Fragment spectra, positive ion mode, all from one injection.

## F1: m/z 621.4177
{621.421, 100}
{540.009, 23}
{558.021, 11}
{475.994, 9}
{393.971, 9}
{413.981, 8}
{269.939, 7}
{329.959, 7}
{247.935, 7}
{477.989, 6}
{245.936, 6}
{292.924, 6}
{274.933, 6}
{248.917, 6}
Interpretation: Ion formula C30H62NaO11+; adduct and structure open. Another ion of the same compound would help confirm this. Elutes at 4.9 min.

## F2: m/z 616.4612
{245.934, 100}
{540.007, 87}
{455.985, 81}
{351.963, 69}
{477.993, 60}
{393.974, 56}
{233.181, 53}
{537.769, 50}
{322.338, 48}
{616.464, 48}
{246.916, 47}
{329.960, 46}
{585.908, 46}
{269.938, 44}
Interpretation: Best ion formula, uncertain: C30H66NO11+. A better scan would help confirm this. Much of the strong signal is not assigned to this ion. Elutes at 4.8 min.

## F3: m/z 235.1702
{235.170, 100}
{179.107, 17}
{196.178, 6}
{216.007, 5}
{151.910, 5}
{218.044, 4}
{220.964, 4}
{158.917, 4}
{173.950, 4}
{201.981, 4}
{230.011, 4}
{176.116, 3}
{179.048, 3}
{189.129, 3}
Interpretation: C15H23O2+; most likely C15H22O2 as [M+H]+. No structure assigned. Elutes at 5.7 min.

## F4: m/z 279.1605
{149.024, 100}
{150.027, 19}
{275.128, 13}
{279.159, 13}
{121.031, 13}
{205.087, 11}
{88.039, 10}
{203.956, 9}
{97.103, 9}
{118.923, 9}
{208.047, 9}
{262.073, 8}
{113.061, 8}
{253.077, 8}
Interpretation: C16H23O4+; most likely C16H22O4 as [M+H]+. No structure assigned. Class: Benzene and substituted derivatives. Confidence 0.80. Elutes at 6.1 min.
Annotated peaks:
  149.024 C8H5O3+ loss of C8H18O
  205.087 C12H13O3+ loss of C4H10O
  279.159 precursor
Structure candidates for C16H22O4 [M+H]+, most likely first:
  Dibutyl phthalate, CCCCOC(=O)c1ccccc1C(=O)OCCCC: 0.24
  not listed: 0.76

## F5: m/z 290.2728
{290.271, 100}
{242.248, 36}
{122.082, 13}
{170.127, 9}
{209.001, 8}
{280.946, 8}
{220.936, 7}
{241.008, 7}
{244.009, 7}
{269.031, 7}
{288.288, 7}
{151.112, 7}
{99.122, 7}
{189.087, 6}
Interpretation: Formula: undetermined. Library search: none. Elutes at 4.7 min.

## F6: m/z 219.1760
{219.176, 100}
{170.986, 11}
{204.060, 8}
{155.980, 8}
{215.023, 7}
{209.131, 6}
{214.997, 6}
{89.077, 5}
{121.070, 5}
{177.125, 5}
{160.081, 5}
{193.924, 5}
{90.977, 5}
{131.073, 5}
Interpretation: Best ion formula, uncertain: C15H23O+. A better scan would help confirm this. Elutes at 6.0 min.

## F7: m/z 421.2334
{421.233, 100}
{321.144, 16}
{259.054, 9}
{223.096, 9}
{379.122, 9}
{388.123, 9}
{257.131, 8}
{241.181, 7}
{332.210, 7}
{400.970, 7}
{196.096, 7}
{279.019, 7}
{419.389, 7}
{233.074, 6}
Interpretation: Ion formula C18H39NaO7P+; adduct and structure open. A better scan would help confirm this. Elutes at 5.9 min.

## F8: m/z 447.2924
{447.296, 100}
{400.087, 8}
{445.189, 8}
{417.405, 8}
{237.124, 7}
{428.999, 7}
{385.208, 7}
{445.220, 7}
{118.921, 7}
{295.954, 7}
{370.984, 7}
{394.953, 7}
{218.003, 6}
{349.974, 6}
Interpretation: Best ion formula, uncertain: C21H44NaO8+. Another ion of the same compound would help confirm this. Elutes at 3.9 min.

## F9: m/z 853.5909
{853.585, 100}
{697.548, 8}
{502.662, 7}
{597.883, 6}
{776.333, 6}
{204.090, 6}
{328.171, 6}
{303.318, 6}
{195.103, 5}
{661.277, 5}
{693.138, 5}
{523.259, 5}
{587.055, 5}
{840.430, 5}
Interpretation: Best ion formula, uncertain: C42H86NaO15+. Another ion of the same compound would help confirm this. Elutes at 5.9 min.

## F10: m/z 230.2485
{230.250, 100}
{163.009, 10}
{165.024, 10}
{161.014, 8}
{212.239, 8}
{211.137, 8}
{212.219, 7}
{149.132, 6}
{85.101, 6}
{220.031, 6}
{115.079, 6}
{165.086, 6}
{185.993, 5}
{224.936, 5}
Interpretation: Best ion formula, uncertain: C14H32NO+. Elutes at 4.6 min.

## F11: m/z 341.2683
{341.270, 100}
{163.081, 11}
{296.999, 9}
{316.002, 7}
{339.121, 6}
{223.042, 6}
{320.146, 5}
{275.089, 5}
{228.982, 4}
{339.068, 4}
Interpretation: Best ion formula, uncertain: C20H37O4+. A better scan would help confirm this. Elutes at 6.5 min.

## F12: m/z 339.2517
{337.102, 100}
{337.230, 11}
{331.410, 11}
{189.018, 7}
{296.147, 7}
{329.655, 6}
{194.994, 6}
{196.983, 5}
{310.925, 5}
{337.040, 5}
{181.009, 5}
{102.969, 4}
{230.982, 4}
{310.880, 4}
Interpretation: Best ion formula, uncertain: C18H36NaO4+. A better scan would help confirm this. Much of the strong signal is not assigned to this ion. Elutes at 5.2 min.

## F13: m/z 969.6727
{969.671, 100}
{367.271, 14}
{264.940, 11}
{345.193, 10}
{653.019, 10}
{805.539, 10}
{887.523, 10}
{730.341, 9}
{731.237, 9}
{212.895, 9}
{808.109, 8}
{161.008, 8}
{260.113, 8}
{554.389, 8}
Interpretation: Ion formula C48H98NaO17+; adduct and structure open. Another ion of the same compound would help confirm this. Elutes at 6.4 min.

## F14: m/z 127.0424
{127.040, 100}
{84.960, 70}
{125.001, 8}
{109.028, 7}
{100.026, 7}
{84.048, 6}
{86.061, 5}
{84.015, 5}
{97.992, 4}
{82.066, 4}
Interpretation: Formula: undetermined. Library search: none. Elutes at 1.5 min.

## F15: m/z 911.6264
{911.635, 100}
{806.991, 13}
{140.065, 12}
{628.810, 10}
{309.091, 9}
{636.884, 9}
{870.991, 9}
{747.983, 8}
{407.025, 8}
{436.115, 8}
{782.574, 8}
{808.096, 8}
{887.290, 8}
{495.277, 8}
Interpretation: Best ion formula, uncertain: C45H92NaO16+. Another ion of the same compound would help confirm this. Elutes at 6.2 min.

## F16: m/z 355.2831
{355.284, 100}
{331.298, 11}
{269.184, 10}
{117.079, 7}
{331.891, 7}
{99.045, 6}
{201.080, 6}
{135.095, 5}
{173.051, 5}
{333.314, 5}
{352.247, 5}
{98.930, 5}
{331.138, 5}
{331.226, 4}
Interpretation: Best ion formula, uncertain: C21H39O4+. A better scan would help confirm this. Elutes at 6.5 min.

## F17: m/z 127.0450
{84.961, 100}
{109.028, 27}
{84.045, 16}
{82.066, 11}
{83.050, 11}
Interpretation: By mass alone: 82.066 C5H8N+. Formula: undetermined. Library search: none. Elutes at 1.2 min.

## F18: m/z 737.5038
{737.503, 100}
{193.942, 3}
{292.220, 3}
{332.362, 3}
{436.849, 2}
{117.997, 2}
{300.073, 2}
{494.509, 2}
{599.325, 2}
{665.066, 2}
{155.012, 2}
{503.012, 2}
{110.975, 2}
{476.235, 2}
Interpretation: Ion formula C36H74NaO13+; adduct and structure open. Another ion of the same compound would help confirm this. Elutes at 5.4 min.

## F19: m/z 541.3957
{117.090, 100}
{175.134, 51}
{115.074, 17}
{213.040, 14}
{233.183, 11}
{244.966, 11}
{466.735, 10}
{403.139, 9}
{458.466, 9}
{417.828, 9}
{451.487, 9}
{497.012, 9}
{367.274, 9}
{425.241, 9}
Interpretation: [M+H]+ of C27H56O10, probably PPG (9), CC(O)COC(C)COC(C)COC(C)COC(C)COC(C)COC(C)COC(C)COC(C)CO. Confidence 0.85. Elutes at 4.6 min.
Annotated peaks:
  115.074 C6H11O2+
  117.090 C6H13O2+
  175.134 C9H19O3+
Structure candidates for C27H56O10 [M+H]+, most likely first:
  PPG (9), CC(O)COC(C)COC(C)COC(C)COC(C)COC(C)COC(C)COC(C)COC(C)CO: 0.85
  not listed: 0.15

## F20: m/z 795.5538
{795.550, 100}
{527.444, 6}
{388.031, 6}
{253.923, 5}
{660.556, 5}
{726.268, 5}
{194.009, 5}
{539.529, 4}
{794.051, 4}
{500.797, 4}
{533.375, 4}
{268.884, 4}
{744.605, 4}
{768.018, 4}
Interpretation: Best ion formula, uncertain: C43H81NaO9P+. Another ion of the same compound would help confirm this. Elutes at 5.7 min.

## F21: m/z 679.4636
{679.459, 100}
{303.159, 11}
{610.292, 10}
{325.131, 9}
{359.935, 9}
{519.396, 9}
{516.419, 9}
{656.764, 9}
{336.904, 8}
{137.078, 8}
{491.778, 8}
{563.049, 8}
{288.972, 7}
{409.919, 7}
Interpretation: Best ion formula, uncertain: C33H68NaO12+. Another ion of the same compound would help confirm this. Elutes at 5.1 min.

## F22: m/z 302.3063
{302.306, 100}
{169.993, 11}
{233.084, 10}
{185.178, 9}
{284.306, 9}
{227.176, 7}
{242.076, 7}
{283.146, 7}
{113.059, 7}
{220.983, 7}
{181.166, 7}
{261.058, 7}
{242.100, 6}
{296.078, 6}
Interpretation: Best ion formula, uncertain: C18H40NO2+. Elutes at 5.2 min.

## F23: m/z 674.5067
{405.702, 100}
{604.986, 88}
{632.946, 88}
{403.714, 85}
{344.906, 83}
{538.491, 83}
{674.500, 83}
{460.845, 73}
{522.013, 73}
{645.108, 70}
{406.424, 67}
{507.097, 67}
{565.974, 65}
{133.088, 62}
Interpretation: Best ion formula, uncertain: C33H72NO12+. A better scan would help confirm this. Much of the strong signal is not assigned to this ion. Elutes at 5.2 min.

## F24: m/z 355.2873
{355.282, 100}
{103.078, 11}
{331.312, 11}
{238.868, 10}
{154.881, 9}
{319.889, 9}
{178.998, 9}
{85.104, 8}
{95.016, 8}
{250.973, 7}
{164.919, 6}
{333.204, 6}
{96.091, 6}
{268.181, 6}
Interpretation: Best ion formula, uncertain: C21H39O4+. A better scan would help confirm this. Elutes at 6.5 min.

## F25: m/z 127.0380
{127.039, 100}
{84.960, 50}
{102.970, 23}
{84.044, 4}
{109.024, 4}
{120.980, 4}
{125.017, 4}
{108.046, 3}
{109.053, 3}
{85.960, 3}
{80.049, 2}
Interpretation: Likely inorganic or metal-containing ion. Confidence 0.80. Elutes at 1.4 min.

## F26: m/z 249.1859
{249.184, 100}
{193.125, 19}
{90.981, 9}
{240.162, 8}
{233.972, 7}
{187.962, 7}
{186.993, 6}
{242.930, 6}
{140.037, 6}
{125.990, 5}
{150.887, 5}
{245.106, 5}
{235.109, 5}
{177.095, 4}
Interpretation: Best ion formula, uncertain: C16H25O2+. A better scan would help confirm this. Elutes at 5.8 min.

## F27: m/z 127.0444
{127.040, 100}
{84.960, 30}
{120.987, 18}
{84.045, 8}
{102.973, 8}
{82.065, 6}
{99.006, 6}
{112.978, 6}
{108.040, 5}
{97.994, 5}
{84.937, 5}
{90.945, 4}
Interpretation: By mass alone: 82.065 C5H8N+. Formula: undetermined. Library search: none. Elutes at 0.7 min.

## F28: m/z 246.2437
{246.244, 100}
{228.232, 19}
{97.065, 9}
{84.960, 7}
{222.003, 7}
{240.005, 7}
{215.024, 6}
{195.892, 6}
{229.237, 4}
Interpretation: Best ion formula, uncertain: C14H32NO2+. Elutes at 3.9 min.

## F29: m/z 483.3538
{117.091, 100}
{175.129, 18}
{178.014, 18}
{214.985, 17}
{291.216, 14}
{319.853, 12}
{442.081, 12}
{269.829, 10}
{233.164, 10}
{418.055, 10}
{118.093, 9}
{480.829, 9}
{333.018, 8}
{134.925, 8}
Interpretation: [M+H]+ of C24H50O9, probably PPG (8), CC(O)COC(C)COC(C)COC(C)COC(C)COC(C)COC(C)COC(C)CO. Confidence 0.80. Elutes at 4.3 min.
Annotated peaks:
  117.091 C6H13O2+
  291.216 C15H31O5+ loss of C9H20O4
Structure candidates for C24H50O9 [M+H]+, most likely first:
  PPG (8), CC(O)COC(C)COC(C)COC(C)COC(C)COC(C)COC(C)COC(C)CO: 0.80
  CC(O)COC(C)COC(C)COC(C)COCC(C)OCC(C)OCC(C)OCC(C)O: 0.04
  not listed: 0.16

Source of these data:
Instrument: impact
Method: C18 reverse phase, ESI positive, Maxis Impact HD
Run type: blank
Data set: Malawi Legume Study
Tags: Stool, metabolomics
MassIVE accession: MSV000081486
